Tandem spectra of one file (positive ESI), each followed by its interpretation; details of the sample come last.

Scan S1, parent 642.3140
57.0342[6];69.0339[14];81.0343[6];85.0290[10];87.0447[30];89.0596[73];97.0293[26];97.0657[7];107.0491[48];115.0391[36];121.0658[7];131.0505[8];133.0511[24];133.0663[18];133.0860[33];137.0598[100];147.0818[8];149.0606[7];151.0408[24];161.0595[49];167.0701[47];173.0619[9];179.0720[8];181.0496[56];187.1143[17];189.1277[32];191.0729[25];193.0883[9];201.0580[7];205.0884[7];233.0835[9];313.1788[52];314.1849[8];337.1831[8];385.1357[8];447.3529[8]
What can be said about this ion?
Low-mass fragments fit 115.0391 C5H7O3+, 89.0596 C4H9O2+, 87.0447 C4H7O2+, 85.0290 C4H5O2+, 57.0342 C3H5O+. Ranked ion formulas (unconfirmed): C31H48NO13+ (score 0.10, explains 96%). RT 195 s.

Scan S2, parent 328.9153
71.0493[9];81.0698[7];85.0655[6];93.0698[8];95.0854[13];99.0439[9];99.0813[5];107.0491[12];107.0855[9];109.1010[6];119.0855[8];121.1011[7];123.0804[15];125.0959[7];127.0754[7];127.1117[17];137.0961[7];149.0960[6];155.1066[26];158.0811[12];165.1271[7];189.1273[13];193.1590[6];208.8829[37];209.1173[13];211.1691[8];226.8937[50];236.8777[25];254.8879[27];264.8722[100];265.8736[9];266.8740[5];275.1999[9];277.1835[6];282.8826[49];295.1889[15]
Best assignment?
Likely inorganic or metal-containing ion. This scan alone may not settle the call. Estimated probability 0.76. RT 195 s.

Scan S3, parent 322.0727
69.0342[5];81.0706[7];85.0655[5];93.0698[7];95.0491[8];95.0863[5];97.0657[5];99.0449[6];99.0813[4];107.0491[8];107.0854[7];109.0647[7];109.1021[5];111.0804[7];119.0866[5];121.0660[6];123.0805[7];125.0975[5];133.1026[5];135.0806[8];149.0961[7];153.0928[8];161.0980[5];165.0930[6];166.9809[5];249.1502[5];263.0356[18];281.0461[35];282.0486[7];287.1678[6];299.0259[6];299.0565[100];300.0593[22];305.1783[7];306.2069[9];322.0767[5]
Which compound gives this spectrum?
Low-mass fragments fit 95.0863 C7H11+, 93.0698 C7H9+, 81.0706 C6H9+. RT 194 s.

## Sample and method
Sample origin: Homo sapiens
Mass spectrometer: Q Exactive
Study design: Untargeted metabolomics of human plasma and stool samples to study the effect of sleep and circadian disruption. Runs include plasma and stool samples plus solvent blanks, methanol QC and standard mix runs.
Preparation in this study: C18 reversed-phase UHPLC on a Thermo Q Exactive, positive polarity LC-MS/MS acquisition.
Method: C18 RP-UHPLC, positive mode, Q Exactive
Material: feces
Study: ONR HumanStudy
